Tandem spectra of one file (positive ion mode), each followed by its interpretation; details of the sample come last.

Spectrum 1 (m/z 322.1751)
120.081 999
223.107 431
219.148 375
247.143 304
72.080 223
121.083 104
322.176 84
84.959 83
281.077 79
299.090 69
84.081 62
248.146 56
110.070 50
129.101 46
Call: [M+H]+ of C16H23N3O4; probably Val-Phe-Gly, CC(C)C(N)C(=O)NC(Cc1ccccc1)C(=O)NCC(=O)O or a near isomer. RT = 71 s.
Assigned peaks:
- 72.080: C4H10N+
- 84.081: C5H10N+
- 219.148: C13H19N2O+
- 223.107: C11H15N2O3+ loss of C5H9NO
- 247.143: C14H19N2O2+ loss of C2H5NO2
- 322.176: C16H24N3O4+ precursor
Candidates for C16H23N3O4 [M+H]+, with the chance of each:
- 0.77 Val-Phe-Gly, CC(C)C(N)C(=O)NC(Cc1ccccc1)C(=O)NCC(=O)O
- 0.23 other

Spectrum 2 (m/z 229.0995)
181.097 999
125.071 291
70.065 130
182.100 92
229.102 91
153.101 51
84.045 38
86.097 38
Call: [M+H]+ of C10H16N2O2S; a weak lead is cyclo(methionylpropyl), CSCCC1NC(=O)C2CCCN2C1=O or something close to it. RT = 95 s.
Assigned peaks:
- 70.065: C4H8N+
- 125.071: C6H9N2O+
- 153.101: C8H13N2O+ loss of C2H4OS
- 181.097: C9H13N2O2+ loss of CH4S
- 229.102: C10H17N2O2S+ precursor
Candidates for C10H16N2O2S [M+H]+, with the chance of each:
- 0.60 cyclo(methionylpropyl), CSCCC1NC(=O)C2CCCN2C1=O
- 0.40 other

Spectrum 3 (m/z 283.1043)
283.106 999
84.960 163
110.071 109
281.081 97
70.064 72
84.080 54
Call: Tentative composition C14H16N2NaO3+. This scan alone may not settle the call. RT = 104 s

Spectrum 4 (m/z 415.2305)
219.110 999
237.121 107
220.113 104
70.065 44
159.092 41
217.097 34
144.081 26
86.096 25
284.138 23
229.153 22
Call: Tentative composition C20H32N4NaO4+. RT = 109 s.
Assigned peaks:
- 70.065: C4H8N+
- 159.092: C10H11N2+
- 219.110: C10H16N2NaO2+
- 237.121: C10H18N2NaO3+

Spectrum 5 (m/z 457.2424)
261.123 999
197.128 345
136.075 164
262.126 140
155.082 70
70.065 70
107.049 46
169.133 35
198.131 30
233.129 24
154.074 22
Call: [M+H]+ of C24H32N4O5; a weak lead is Mabetailiamide, CC(C)C1NC(=O)C2CCCN2C(=O)C(Cc2ccc(O)cc2)NC(=O)C2CCCN2C1=O or something close to it. Likely class: Carboxylic acids and derivatives. RT = 114 s.
Assigned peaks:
- 70.065: C4H8N+
- 107.049: C7H7O+
- 136.075: C8H10NO+
- 155.082: C7H11N2O2+
- 197.128: C10H17N2O2+
- 261.123: C14H17N2O3+
Candidates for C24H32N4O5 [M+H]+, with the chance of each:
- 0.60 Mabetailiamide, CC(C)C1NC(=O)C2CCCN2C(=O)C(Cc2ccc(O)cc2)NC(=O)C2CCCN2C1=O
- 0.40 other

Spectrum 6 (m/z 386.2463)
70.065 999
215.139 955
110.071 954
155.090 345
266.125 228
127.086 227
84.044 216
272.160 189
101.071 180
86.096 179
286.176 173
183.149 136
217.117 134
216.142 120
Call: C18H33N4O5+; most likely C18H32N4O5 as [M+H]+. No structure assigned. The selected precursor is its M+1 isotope peak. RT = 126 s

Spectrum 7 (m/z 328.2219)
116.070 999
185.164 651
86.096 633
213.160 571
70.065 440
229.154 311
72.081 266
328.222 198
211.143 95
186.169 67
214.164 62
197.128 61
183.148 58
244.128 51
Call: [M+H]+ of C16H29N3O4; a weak lead is Leu-Val-Pro, CC(C)CC(N)C(=O)NC(C(=O)N1CCCC1C(=O)O)C(C)C or something close to it. RT = 128 s.
Assigned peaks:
- 70.065: C4H8N+
- 72.081: C4H10N+
- 86.096: C5H12N+
- 116.070: C5H10NO2+
- 185.164: C10H21N2O+
- 197.128: C10H17N2O2+
- 211.143: C11H19N2O2+
- 213.160: C11H21N2O2+
- 244.128: C10H18N3O4+ loss of C6H12
- 328.222: C16H30N3O4+ precursor
Candidates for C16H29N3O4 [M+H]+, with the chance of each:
- 0.10 Ile-Val-Pro, CCC(C)C(N)C(=O)NC(C(=O)N1CCCC1C(=O)O)C(C)C
- 0.08 Val-Ile-Pro, CCC(C)C(NC(=O)C(N)C(C)C)C(=O)N1CCCC1C(=O)O
- 0.06 Leu-Val-Pro, CC(C)CC(N)C(=O)NC(C(=O)N1CCCC1C(=O)O)C(C)C
- 0.04 Val-Leu-Pro, CC(C)CC(NC(=O)C(N)C(C)C)C(=O)N1CCCC1C(=O)O
- 0.72 other

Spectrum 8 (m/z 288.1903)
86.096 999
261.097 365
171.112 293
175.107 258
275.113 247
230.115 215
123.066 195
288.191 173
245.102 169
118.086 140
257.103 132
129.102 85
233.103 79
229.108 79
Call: Tentative composition C13H26N3O4+. RT = 129 s.
Assigned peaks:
- 86.096: C5H12N+
- 118.086: C5H12NO2+
- 129.102: C6H13N2O+
- 171.112: C8H15N2O2+
- 175.107: C7H15N2O3+
- 288.191: C13H26N3O4+ precursor
Candidates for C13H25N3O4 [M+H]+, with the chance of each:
- 0.12 Leu-Gly-Val, CC(C)CC(N)C(=O)NCC(=O)NC(C(=O)O)C(C)C
- 0.09 Ile-Gly-Val, CCC(C)C(N)C(=O)NCC(=O)NC(C(=O)O)C(C)C
- 0.79 other

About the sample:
Organism: Burkholderia
Acquired on: impact
Extract: solid-phase extraction
Strain: Burkholderia multivorans CF-2
Medium: LB
Time: 24 h
Project: Burkholderia trimethoprim LB
